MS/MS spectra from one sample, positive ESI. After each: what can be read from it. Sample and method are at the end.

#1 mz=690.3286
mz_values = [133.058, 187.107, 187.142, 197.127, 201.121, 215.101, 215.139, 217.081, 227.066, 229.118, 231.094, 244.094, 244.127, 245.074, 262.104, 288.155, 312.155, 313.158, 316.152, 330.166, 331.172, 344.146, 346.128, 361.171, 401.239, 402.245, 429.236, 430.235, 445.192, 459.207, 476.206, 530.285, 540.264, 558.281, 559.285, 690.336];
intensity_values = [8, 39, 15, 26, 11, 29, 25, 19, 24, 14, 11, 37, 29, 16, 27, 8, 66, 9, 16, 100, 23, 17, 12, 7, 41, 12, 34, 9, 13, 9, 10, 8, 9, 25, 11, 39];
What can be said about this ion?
C28H48N7O13+; most likely C28H47N7O13 as [M+H]+. No structure assigned. Eluted at 1.1 min.
Annotated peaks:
187.107 = C8H15N2O3+
187.142 = C9H19N2O2+
197.127 = C10H17N2O2+
215.101 = C9H15N2O4+
215.139 = C10H19N2O3+
244.127 = C10H18N3O4+
429.236 = C24H33N2O5+
530.285 = C21H44N3O12+

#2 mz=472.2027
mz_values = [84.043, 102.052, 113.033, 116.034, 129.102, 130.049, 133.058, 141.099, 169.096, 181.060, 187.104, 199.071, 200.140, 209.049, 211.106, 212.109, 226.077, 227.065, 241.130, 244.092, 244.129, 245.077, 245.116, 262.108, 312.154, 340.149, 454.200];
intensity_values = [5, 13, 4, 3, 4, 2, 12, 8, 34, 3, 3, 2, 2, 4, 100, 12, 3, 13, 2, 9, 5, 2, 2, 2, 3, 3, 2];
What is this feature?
Ion formula probably C19H30N5O9+. Eluted at 1.3 min.
Annotated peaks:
84.043 = C4H6NO+
169.096 = C8H13N2O2+
211.106 = C10H15N2O3+
227.065 = C9H11N2O5+
244.092 = C9H14N3O5+
244.129 = C10H18N3O4+

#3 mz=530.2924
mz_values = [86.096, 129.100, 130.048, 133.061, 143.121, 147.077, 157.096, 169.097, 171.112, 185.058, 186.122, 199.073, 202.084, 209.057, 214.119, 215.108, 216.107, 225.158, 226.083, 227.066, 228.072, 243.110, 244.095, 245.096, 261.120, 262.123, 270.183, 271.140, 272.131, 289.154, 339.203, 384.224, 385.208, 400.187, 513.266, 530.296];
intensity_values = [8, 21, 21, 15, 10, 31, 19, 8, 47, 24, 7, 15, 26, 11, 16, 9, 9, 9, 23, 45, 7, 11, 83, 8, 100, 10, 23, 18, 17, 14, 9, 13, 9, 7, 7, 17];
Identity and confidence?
Tentatively CCC(C)C(N)C(=O)NCC(=O)NC(C(=O)NC(CC(N)=O)C(=O)NC(CCC(N)=O)C(=O)O)C(C)C or a related isomer (C22H39N7O8, [M+H]+). Eluted at 1.2 min.
Candidates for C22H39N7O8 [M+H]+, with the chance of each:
CCC(C)C(N)C(=O)NCC(=O)NC(C(=O)NC(CC(N)=O)C(=O)NC(CCC(N)=O)C(=O)O)C(C)C: 0.14
CC(C)CC(N)C(=O)NCC(=O)NC(C(=O)NC(CC(N)=O)C(=O)NC(CCC(N)=O)C(=O)O)C(C)C (in silico): 0.03
other: 0.83
Annotated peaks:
86.096 = C5H12N+
133.061 = C4H9N2O3+
147.077 = C5H11N2O3+
157.096 = C7H13N2O2+
169.097 = C8H13N2O2+
171.112 = C8H15N2O2+
185.058 = C12H9O2+
186.122 = C8H16N3O2+
216.107 = C7H14N5O3+
225.158 = C12H21N2O2+
270.183 = C18H24NO+
289.154 = C16H21N2O3+
384.224 = C17H30N5O5+
513.266 = C22H37N6O8+ loss of NH3
530.296 = C22H40N7O8+ (precursor)

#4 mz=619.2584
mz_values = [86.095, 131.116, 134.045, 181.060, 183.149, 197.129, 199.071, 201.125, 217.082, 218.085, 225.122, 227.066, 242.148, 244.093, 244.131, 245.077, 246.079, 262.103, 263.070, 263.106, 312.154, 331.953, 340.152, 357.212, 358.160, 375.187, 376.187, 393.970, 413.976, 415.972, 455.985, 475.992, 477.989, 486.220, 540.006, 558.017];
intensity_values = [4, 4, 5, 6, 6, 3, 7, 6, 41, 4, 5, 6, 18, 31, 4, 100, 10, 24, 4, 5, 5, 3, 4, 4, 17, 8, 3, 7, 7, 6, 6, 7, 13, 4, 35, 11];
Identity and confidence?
C24H39N6O13+; most likely C24H38N6O13 as [M+H]+. No structure assigned. Eluted at 0.9 min.
Annotated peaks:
181.060 = C8H9N2O3+
183.149 = C10H19N2O+
225.122 = C11H17N2O3+
242.148 = C11H20N3O3+
244.093 = C9H14N3O5+
244.131 = C15H18NO2+
262.103 = C9H16N3O6+
312.154 = C14H22N3O5+
358.160 = C15H24N3O7+

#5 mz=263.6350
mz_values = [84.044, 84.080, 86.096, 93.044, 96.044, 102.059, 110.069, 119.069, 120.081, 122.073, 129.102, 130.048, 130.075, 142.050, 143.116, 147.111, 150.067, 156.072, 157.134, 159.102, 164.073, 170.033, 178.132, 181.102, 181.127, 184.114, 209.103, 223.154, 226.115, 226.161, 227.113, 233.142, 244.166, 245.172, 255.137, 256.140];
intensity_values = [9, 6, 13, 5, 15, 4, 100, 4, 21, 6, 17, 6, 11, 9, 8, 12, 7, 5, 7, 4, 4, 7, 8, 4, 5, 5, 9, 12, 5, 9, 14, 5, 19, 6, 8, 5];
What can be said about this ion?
No confident formula. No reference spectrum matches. Eluted at 0.9 min.

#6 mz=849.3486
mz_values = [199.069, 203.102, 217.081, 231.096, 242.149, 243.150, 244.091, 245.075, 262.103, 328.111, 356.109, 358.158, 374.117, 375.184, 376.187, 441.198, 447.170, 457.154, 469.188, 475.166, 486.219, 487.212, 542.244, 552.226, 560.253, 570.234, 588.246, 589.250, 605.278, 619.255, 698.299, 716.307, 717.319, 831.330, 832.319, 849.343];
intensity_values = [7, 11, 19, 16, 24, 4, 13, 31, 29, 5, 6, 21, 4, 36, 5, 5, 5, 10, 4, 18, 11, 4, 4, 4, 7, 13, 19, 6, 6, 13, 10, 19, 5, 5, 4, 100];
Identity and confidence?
Ion formula probably C33H53N8O18+. Eluted at 1.4 min.
Annotated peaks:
242.149 = C11H20N3O3+
831.330 = C33H51N8O17+ loss of H2O
832.319 = C33H50N7O18+ loss of NH3
849.343 = C33H53N8O18+ (precursor)

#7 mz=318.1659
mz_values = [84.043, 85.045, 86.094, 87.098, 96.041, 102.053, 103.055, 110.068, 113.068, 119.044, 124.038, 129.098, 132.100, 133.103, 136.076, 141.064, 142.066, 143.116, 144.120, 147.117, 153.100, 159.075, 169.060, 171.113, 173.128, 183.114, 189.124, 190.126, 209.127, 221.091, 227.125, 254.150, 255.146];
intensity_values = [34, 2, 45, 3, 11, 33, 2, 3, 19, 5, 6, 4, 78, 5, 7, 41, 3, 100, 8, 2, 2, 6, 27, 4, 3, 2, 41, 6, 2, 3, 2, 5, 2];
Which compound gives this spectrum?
Composition C13H24N3O6+; not identified further. This scan alone may not settle the call. Eluted at 0.9 min.

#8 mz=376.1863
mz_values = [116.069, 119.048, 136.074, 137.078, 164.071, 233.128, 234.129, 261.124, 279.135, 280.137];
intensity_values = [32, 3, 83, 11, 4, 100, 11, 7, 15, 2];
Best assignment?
Tentatively Pro-Tyr-Pro, O=C(NC(Cc1ccc(O)cc1)C(=O)N1CCCC1C(=O)O)C1CCCN1 or a related isomer (C19H25N3O5, [M+H]+). Likely class: Polypeptides. Eluted at 1.5 min.
Candidates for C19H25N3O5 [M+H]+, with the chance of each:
Pro-Tyr-Pro, O=C(NC(Cc1ccc(O)cc1)C(=O)N1CCCC1C(=O)O)C1CCCN1: 0.64
Tyr-Pro-Pro, NC(Cc1ccc(O)cc1)C(=O)N1CCCC1C(=O)N1CCCC1C(=O)O: 0.08
other: 0.28
Annotated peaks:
116.069 = C5H10NO2+
136.074 = C8H10NO+
233.128 = C13H17N2O2+

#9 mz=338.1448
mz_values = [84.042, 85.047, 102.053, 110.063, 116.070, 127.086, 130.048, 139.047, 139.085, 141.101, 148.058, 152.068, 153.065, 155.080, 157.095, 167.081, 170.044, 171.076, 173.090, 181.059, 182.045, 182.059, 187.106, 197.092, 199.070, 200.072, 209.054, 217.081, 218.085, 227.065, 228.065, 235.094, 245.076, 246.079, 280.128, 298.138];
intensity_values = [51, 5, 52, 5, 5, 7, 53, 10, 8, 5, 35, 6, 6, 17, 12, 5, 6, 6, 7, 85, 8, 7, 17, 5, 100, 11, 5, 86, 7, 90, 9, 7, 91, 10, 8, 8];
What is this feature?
Low-mass fragments fit 116.070 C5H10NO2+, 102.053 C4H8NO2+. No confident formula. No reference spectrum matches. Eluted at 1.5 min.

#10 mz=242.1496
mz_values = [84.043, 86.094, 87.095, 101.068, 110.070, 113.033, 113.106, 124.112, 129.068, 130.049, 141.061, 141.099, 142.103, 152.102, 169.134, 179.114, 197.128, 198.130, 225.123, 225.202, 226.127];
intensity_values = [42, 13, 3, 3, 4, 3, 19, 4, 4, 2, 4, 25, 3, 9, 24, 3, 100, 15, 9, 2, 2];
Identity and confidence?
Tentatively CC(C)CC1NC(=O)C(CCC(N)=O)NC1=O or a related isomer (C11H19N3O3, [M+H]+). Likely class: Carboxylic acids and derivatives. Eluted at 1.3 min.
Candidates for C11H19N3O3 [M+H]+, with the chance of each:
CC(C)CC1NC(=O)C(CCC(N)=O)NC1=O: 0.50
3-(5-butan-2-yl-3,6-dioxopiperazin-2-yl)propanamide, CCC(C)C1NC(=O)C(CCC(N)=O)NC1=O (in silico): 0.04
other: 0.46
Annotated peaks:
84.043 = C4H6NO+
113.106 = C6H13N2+
124.112 = C8H14N+
152.102 = C4H14N3O3+ loss of C7H6
169.134 = C9H17N2O+ loss of C2H3NO2
197.128 = C10H17N2O2+ loss of CH3NO
225.123 = C11H17N2O3+ loss of NH3

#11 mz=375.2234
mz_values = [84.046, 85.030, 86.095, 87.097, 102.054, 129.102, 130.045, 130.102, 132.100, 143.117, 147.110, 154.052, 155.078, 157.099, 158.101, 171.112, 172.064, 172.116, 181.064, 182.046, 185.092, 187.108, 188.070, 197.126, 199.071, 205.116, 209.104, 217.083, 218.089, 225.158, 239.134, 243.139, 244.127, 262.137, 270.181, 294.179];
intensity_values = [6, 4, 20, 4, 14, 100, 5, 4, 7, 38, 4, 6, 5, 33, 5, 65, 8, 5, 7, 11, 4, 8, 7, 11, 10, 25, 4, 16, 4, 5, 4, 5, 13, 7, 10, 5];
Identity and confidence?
C16H31N4O6+; most likely C16H30N4O6 as [M+H]+. No structure assigned. Eluted at 1.1 min.
Annotated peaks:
86.095 = C5H12N+
102.054 = C4H8NO2+
129.102 = C6H13N2O+
132.100 = C6H14NO2+
143.117 = C7H15N2O+
171.112 = C8H15N2O2+
181.064 = C13H9O+
185.092 = C8H13N2O3+
187.108 = C8H15N2O3+
188.070 = C11H10NO2+
199.071 = C8H11N2O4+
205.116 = C8H17N2O4+
225.158 = C12H21N2O2+
239.134 = C7H19N4O5+
244.127 = C10H18N3O4+
262.137 = C10H20N3O5+
294.179 = C15H24N3O3+ loss of CH7NO3

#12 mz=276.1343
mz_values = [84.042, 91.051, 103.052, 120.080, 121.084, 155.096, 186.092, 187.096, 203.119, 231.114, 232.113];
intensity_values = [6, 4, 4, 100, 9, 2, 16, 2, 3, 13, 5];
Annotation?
Tentatively Cyclo(S-Phe-S-Gln), NC(=O)CCC1NC(=O)C(Cc2ccccc2)NC1=O or a related isomer (C14H17N3O3, [M+H]+). Eluted at 1.4 min.
Candidates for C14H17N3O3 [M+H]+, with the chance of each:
Cyclo(S-Phe-S-Gln), NC(=O)CCC1NC(=O)C(Cc2ccccc2)NC1=O: 0.66
other: 0.34
Annotated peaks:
120.080 = C8H10N+
186.092 = C12H12NO+ loss of C2H6N2O2
231.114 = C13H15N2O2+ loss of CH3NO

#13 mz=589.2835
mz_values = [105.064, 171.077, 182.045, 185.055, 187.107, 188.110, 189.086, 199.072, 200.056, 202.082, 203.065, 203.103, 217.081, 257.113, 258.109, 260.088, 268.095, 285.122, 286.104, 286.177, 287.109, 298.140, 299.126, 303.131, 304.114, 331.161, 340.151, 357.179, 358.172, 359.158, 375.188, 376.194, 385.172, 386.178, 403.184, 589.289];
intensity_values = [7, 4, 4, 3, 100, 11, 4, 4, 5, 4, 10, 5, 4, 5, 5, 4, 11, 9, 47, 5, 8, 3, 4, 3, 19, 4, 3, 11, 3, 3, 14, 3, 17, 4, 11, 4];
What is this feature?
Ion formula probably C24H41N6O11+. Eluted at 0.9 min.
Annotated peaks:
187.107 = C8H15N2O3+
200.056 = C9H6N5O+
268.095 = C16H14NO3+
285.122 = C16H17N2O3+
403.184 = C21H27N2O6+

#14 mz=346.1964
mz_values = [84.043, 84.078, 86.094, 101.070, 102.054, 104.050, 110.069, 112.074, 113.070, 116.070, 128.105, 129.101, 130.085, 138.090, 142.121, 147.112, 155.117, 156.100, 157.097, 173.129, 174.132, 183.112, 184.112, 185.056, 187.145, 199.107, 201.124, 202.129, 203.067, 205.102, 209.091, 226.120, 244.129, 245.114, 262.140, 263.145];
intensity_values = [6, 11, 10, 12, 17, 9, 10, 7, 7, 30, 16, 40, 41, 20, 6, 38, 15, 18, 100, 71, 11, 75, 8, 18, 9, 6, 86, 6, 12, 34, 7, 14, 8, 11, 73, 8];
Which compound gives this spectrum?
C15H28N3O6+; most likely C15H27N3O6 as [M+H]+. No structure assigned. This scan alone may not settle the call. Eluted at 0.9 min.
Candidates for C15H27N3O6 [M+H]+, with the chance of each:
Glu-Val-Val, CC(C)C(NC(=O)C(NC(=O)C(N)CCC(=O)O)C(C)C)C(=O)O: 0.34
other: 0.66
Annotated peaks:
84.043 = C4H6NO+
101.070 = C4H9N2O+
102.054 = C4H8NO2+
104.050 = C7H6N+
112.074 = C6H10NO+
113.070 = C5H9N2O+
116.070 = C5H10NO2+
128.105 = C7H14NO+
129.101 = C6H13N2O+
130.085 = C6H12NO2+
138.090 = C8H12NO+
142.121 = C8H16NO+
147.112 = C6H15N2O2+
155.117 = C8H15N2O+
156.100 = C8H14NO2+
157.097 = C7H13N2O2+
173.129 = C8H17N2O2+
183.112 = C9H15N2O2+
184.112 = C13H14N+
185.056 = C7H9N2O4+
187.145 = C9H19N2O2+
199.107 = C9H15N2O3+
201.124 = C9H17N2O3+
203.067 = C7H11N2O5+
244.129 = C10H18N3O4+
245.114 = C10H17N2O5+

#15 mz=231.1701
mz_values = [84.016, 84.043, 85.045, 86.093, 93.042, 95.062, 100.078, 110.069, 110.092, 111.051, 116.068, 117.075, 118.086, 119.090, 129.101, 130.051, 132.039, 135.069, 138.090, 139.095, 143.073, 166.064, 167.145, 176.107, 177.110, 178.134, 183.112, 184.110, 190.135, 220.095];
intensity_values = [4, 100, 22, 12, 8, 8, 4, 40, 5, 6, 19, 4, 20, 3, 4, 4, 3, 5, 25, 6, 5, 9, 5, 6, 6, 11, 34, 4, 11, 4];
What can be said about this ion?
C11H23N2O3+; most likely C11H22N2O3 as [M+H]+. No structure assigned. Likely class: Carboxylic acids and derivatives. This scan alone may not settle the call. Eluted at 1.0 min.
Annotated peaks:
84.043 = C4H6NO+
118.086 = C5H12NO2+
129.101 = C6H13N2O+
138.090 = C8H12NO+ loss of C3H11NO2
183.112 = C9H15N2O2+ loss of C2H8O

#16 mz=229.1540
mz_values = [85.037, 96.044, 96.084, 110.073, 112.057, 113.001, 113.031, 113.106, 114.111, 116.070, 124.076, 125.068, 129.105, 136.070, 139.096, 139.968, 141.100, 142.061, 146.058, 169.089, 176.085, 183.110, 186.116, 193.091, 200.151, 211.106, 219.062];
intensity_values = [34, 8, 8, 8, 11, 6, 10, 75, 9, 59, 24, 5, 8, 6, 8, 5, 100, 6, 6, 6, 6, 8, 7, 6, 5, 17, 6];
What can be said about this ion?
Composition C11H21N2O3+; not identified further. This scan alone may not settle the call. Much of the strong signal is not assigned to this ion. Eluted at 1.3 min.

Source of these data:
Source: Staphylococcus aureus
Mass spectrometer: impact
Method: positive polarity, MS2
Strain: D592
Time: 2.25 h
Medium: CA-MHB
Project: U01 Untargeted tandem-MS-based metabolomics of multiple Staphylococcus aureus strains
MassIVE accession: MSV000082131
